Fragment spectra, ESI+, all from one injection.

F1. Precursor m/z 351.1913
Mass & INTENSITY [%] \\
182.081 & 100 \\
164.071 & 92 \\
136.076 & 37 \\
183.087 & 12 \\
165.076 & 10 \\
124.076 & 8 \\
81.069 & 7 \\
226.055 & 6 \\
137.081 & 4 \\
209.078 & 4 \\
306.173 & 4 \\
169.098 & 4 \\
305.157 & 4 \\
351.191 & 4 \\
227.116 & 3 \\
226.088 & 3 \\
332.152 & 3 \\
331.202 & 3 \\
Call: Best ion formula, uncertain: C18H27N2O5+. Another ion of the same compound would help confirm this. Estimated probability 0.52. It comes off at 226 s.
Peaks:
- 81.069 = C6H9+
- 124.076 = C7H10NO+
- 136.076 = C8H10NO+
- 164.071 = C9H10NO2+
- 182.081 = C9H12NO3+
- 351.191 = C18H27N2O5+ (precursor)

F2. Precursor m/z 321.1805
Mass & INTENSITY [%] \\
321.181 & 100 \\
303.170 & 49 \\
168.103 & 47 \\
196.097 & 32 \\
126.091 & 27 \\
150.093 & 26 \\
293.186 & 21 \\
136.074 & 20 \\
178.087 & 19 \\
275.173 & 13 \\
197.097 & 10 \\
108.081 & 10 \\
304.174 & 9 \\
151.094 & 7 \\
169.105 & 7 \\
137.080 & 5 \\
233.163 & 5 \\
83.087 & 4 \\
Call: Best ion formula, uncertain: C17H25N2O4+. This scan alone may not settle the call. It comes off at 226 s.

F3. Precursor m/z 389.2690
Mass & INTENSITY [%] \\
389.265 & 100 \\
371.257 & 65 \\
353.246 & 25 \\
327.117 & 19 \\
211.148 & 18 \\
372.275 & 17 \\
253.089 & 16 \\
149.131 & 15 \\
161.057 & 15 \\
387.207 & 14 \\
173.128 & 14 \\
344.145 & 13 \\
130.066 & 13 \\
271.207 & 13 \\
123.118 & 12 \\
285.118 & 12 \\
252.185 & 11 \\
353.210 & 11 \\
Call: By mass alone: 173.128 C8H17N2O2+. It comes off at 227 s.

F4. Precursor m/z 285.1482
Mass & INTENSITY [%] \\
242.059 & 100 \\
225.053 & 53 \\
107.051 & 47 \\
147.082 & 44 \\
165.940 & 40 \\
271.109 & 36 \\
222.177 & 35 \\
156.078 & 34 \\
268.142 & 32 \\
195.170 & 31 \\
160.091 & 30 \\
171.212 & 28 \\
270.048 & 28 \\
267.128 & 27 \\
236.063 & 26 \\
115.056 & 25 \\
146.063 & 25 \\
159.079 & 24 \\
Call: The ion is C18H21O3+. This scan alone may not settle the call. It comes off at 227 s.

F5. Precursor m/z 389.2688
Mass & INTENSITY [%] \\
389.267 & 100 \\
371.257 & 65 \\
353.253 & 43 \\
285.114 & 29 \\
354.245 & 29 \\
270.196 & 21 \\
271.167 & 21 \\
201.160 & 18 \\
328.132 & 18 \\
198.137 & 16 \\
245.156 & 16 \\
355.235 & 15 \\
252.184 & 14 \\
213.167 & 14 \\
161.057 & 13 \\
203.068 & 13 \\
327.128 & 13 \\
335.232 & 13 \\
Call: Best ion formula, uncertain: C24H37O4+. It comes off at 228 s.

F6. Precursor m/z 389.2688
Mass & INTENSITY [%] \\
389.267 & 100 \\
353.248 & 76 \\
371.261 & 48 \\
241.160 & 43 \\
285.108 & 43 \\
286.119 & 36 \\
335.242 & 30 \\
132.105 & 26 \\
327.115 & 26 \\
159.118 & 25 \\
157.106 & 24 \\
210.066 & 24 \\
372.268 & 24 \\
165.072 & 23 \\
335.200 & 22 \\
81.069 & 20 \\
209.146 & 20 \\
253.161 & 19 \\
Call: C24H37O4+; most likely C24H36O4 as [M+H]+. No structure assigned. It comes off at 228 s.

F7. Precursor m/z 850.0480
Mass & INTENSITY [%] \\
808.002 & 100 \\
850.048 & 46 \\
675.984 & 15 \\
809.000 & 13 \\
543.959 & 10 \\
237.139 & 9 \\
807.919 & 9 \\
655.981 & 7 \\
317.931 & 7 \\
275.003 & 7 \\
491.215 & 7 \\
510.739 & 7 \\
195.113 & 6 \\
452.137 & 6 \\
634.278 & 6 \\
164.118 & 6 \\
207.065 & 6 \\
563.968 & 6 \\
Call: Losses from the precursor: C3H6 to 808.002. By mass alone: 164.118 C9H14N3+. It comes off at 230 s.

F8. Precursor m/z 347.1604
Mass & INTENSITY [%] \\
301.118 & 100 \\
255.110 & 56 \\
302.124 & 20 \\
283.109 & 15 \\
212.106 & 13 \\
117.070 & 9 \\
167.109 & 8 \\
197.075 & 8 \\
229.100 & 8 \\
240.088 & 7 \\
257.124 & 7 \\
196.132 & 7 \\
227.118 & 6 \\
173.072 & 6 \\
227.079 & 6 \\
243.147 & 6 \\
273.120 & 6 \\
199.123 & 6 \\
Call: Best ion formula, uncertain: C18H23N2O5+. This scan alone may not settle the call. Estimated probability 0.84. It comes off at 230 s.
Peaks:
- 117.070 = C9H9+
- 199.123 = C13H15N2+
- 212.106 = C14H14NO+
- 227.118 = C14H15N2O+
- 255.110 = C12H17NO5+•
- 301.118 = C16H17N2O4+

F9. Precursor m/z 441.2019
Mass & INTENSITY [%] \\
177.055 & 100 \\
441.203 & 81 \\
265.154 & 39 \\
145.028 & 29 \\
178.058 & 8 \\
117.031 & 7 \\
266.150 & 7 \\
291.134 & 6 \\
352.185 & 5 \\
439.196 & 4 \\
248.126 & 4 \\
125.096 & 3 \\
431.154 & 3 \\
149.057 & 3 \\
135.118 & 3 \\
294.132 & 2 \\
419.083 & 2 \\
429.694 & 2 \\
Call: [M+H]+ of C24H28N2O6, probably Diferuloyl putrescine, COc1cc(C=CC(=O)NCCCCNC(=O)C=Cc2ccc(O)c(OC)c2)ccc1O. Class: Cinnamic acids and derivatives. Estimated probability 0.82. It comes off at 231 s.
Chance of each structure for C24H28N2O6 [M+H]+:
- 0.82 Diferuloyl putrescine, COc1cc(C=CC(=O)NCCCCNC(=O)C=Cc2ccc(O)c(OC)c2)ccc1O
- 0.18 other
Peaks:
- 145.028 = C9H5O2+
- 177.055 = C10H9O3+ feruloyl acylium
- 265.154 = C14H21N2O3+ from *NCCCCNC(=O)C=Cc1ccc(O)c(OC)c1
- 291.134 = C15H19N2O4+ from *C(=O)NCCCCNC(=O)C=Cc1ccc(O)c(OC)c1
- 441.203 = C24H29N2O6+ (precursor)

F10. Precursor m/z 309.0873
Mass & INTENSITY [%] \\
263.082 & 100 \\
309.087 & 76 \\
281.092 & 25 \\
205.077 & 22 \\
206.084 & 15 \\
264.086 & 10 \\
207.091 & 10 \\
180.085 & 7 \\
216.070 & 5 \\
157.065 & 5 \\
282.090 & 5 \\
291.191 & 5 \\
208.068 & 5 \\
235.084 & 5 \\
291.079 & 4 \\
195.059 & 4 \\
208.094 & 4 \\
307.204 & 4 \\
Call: Best ion formula, uncertain: C17H13N2O4+. This scan alone may not settle the call. It comes off at 232 s.

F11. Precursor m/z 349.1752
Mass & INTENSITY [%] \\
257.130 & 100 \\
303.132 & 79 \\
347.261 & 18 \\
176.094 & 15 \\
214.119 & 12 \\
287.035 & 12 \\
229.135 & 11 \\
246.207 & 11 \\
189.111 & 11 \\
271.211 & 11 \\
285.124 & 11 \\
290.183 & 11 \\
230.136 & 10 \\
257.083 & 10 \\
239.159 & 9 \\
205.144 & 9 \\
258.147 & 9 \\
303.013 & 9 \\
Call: Best ion formula, uncertain: C18H25N2O5+. This scan alone may not settle the call. It comes off at 236 s.

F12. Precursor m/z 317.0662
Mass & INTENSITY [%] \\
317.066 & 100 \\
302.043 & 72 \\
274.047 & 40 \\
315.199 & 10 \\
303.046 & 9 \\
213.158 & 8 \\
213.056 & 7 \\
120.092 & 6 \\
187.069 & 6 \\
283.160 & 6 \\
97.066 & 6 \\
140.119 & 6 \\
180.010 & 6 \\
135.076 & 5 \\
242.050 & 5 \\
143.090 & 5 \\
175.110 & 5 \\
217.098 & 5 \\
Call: Best ion formula, uncertain: C16H13O7+. Class: Flavonoids. Estimated probability 0.86. It comes off at 238 s.
Peaks:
- 274.047 = C14H10O6+•
- 302.043 = C15H10O7+•
- 317.066 = C16H13O7+ (precursor)

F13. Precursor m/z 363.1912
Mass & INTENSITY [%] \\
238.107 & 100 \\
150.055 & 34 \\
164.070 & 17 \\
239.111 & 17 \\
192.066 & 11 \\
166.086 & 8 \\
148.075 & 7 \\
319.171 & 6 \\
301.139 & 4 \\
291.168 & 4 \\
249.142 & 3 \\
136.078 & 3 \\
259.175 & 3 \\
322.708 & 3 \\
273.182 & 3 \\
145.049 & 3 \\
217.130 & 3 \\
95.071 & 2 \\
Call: Best ion formula, uncertain: C19H27N2O5+. Estimated probability 0.51. It comes off at 239 s.
Peaks:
- 148.075 = C9H10NO+
- 150.055 = C8H8NO2+
- 164.070 = C9H10NO2+
- 166.086 = C9H12NO2+
- 192.066 = C10H10NO3+
- 238.107 = C12H16NO4+

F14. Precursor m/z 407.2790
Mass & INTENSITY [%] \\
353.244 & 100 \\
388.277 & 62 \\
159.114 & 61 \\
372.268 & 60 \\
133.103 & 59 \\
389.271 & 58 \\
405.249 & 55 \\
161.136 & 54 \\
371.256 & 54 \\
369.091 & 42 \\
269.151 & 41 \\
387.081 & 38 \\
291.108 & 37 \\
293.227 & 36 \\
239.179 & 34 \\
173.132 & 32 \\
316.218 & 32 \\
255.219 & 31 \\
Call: The ion is C24H39O5+. It comes off at 239 s.

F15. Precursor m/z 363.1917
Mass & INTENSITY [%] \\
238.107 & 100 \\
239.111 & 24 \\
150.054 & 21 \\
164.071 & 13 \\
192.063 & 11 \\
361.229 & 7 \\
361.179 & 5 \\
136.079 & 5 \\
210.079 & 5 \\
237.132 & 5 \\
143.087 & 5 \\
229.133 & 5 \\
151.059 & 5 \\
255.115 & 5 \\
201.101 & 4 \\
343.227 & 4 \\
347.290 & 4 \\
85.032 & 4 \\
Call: Best ion formula, uncertain: C19H27N2O5+. This scan alone may not settle the call. Estimated probability 0.84. It comes off at 240 s.
Chance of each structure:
- 0.08 Tretoquinol, COc1cc(CC2NCCc3cc(O)c(O)cc32)cc(OC)c1OC as [M+NH4]+
- 0.03 COc1c(C=O)c(CCN(C)C(=O)NC2CCCCC2)cc2c1OCO2 as [M+H]+
- 0.89 other
Peaks:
- 150.054 = C8H8NO2+
- 164.071 = C9H10NO2+
- 229.133 = C14H17N2O+
- 238.107 = C12H16NO4+

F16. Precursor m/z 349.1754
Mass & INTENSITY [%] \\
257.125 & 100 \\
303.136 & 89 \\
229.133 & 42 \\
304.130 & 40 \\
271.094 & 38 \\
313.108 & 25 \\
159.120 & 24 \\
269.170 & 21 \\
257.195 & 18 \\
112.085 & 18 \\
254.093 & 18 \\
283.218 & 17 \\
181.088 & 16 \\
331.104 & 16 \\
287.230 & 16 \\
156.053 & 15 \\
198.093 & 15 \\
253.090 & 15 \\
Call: Best ion formula, uncertain: C18H25N2O5+. This scan alone may not settle the call. It comes off at 240 s.

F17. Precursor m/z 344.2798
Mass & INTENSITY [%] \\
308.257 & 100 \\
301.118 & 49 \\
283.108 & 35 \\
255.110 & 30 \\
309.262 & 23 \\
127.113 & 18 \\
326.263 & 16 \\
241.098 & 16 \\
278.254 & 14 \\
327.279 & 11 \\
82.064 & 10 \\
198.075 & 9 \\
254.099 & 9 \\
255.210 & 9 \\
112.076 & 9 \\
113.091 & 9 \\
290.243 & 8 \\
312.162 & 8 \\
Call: The ion is C19H38NO4+. Much of the strong signal is not assigned to this ion. It comes off at 242 s.

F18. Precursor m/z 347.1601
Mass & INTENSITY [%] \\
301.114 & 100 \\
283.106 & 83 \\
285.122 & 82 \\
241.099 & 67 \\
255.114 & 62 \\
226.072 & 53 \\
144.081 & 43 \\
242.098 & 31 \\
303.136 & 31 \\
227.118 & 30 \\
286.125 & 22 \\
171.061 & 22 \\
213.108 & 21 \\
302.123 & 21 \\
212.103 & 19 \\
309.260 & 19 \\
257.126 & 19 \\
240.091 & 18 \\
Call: Best ion formula, uncertain: C18H23N2O5+. It comes off at 243 s.

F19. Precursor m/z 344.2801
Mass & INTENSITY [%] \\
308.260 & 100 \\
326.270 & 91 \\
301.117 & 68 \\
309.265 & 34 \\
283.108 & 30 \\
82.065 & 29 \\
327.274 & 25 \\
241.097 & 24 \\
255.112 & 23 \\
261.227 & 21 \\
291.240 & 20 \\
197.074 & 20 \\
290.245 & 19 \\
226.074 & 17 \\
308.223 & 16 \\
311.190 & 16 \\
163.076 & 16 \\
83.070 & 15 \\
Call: Best ion formula, uncertain: C19H38NO4+. Much of the strong signal is not assigned to this ion. It comes off at 243 s.

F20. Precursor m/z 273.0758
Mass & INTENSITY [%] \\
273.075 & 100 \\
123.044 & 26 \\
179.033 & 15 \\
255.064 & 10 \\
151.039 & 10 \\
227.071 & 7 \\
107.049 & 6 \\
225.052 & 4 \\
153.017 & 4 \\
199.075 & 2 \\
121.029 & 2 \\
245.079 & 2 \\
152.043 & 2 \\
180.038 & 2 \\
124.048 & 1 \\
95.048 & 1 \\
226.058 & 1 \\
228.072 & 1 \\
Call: [M+H]+ of C15H12O5; best candidate, uncertain: BIDD:ER0071, O=C1c2c(O)cc(O)cc2OCC1c1ccc(O)cc1. Class: Isoflavonoids. Estimated probability 0.52. It comes off at 245 s.
Chance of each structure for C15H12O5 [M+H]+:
- 0.52 BIDD:ER0071, O=C1c2c(O)cc(O)cc2OCC1c1ccc(O)cc1
- 0.18 6-Hydroxydihydrodaidzein, O=C1c2cc(O)c(O)cc2OCC1c1ccc(O)cc1
- 0.05 8-Hydroxydihydrodaidzein, O=C1c2ccc(O)c(O)c2OCC1c1ccc(O)cc1
- 0.04 7,8-dihydroxy-3-(4-hydroxyphenyl)-3,4-dihydrochromen-2-one, O=C1Oc2c(ccc(O)c2O)CC1c1ccc(O)cc1
- 0.21 other
Peaks:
- 107.049 = C7H7O+
- 121.029 = C7H5O2+
- 123.044 = C7H7O2+
- 151.039 = C8H7O3+
- 179.033 = C9H7O4+
- 199.075 = C13H11O2+
- 227.071 = C14H11O3+
- 273.075 = C15H13O5+ (precursor)

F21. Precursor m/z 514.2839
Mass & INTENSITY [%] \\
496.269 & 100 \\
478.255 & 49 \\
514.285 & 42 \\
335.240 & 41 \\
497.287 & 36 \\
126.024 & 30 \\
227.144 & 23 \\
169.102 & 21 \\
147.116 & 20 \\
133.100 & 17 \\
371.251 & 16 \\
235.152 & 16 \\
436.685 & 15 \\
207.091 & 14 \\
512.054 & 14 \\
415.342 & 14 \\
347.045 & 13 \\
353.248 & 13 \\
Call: Best ion formula, uncertain: C26H44NO7S+. It comes off at 247 s.

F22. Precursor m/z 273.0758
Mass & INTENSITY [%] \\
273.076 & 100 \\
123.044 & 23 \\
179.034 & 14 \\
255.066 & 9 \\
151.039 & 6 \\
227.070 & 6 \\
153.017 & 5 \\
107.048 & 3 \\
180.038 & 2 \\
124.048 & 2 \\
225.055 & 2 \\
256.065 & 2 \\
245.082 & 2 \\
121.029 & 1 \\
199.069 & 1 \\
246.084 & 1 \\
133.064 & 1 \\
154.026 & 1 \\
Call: [M+H]+ of C15H12O5; best candidate, uncertain: BIDD:ER0071, O=C1c2c(O)cc(O)cc2OCC1c1ccc(O)cc1. Class: Isoflavonoids. Estimated probability 0.51. It comes off at 247 s.
Chance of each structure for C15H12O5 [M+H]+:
- 0.51 BIDD:ER0071, O=C1c2c(O)cc(O)cc2OCC1c1ccc(O)cc1
- 0.18 6-Hydroxydihydrodaidzein, O=C1c2cc(O)c(O)cc2OCC1c1ccc(O)cc1
- 0.05 8-Hydroxydihydrodaidzein, O=C1c2ccc(O)c(O)c2OCC1c1ccc(O)cc1
- 0.04 7,8-dihydroxy-3-(4-hydroxyphenyl)-3,4-dihydrochromen-2-one, O=C1Oc2c(ccc(O)c2O)CC1c1ccc(O)cc1
- 0.22 other
Peaks:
- 121.029 = C7H5O2+
- 123.044 = C7H7O2+
- 133.064 = C9H9O+
- 151.039 = C8H7O3+
- 179.034 = C9H7O4+
- 225.055 = C14H9O3+
- 227.070 = C14H11O3+
- 255.066 = C15H11O4+
- 273.076 = C15H13O5+ (precursor)

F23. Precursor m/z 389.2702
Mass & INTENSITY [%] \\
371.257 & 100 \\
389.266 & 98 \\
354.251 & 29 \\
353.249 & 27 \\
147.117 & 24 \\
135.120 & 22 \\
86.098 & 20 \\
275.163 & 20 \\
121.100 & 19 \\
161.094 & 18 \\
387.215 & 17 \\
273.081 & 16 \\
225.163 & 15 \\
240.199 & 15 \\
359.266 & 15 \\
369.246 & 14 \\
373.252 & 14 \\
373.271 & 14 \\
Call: Losses from the precursor: 2 H2O to 353.249. By mass alone: 147.117 C11H15+. It comes off at 248 s.

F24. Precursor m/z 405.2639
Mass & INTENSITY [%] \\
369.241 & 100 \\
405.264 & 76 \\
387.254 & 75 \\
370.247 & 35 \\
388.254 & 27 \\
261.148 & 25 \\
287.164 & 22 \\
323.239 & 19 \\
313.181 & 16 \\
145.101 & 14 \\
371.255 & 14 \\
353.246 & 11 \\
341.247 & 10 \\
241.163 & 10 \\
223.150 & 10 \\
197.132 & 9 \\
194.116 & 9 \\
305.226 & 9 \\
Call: C24H37O5+; most likely C24H36O5 as [M+H]+. No structure assigned. Estimated probability 0.84. It comes off at 249 s.
Chance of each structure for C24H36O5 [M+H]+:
- 0.21 2beta,3beta-Dihydroxy-6-oxo-5alpha-chol-7-en-24-oic acid, CC(CCC(=O)O)C1CCC2C3=CC(=O)C4CC(O)C(O)CC4(C)C3CCC21C
- 0.05 3alpha,11-Dihydroxy-12-oxo-5beta-chol-9(11)-en-24-oic Acid, CC(CCC(=O)O)C1CCC2C3CCC4CC(O)CCC4(C)C3=C(O)C(=O)C12C
- 0.05 3alpha-Hydroxy-1,7-dioxo-5beta-cholan-24-oic Acid, CC(CCC(=O)O)C1CCC2C3C(=O)CC4CC(O)CC(=O)C4(C)C3CCC12C
- 0.69 other
Peaks:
- 145.101 = C11H13+
- 197.132 = C15H17+
- 261.148 = C16H21O3+
- 287.164 = C18H23O3+
- 305.226 = C23H29+
- 341.247 = C23H33O2+
- 369.241 = C24H33O3+
- 387.254 = C24H35O4+
- 405.264 = C24H37O5+ (precursor)

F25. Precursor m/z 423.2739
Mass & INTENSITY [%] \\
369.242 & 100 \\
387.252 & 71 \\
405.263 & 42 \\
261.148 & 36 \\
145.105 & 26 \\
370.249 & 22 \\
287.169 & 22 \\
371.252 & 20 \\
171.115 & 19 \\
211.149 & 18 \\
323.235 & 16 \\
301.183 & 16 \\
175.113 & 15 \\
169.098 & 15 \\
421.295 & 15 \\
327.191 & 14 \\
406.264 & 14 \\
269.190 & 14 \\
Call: The ion is C24H39O6+. This scan alone may not settle the call. It comes off at 249 s.

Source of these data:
Species: Mus musculus
MS platform: maXis
Data set: CalTech murine model autism study
Keywords: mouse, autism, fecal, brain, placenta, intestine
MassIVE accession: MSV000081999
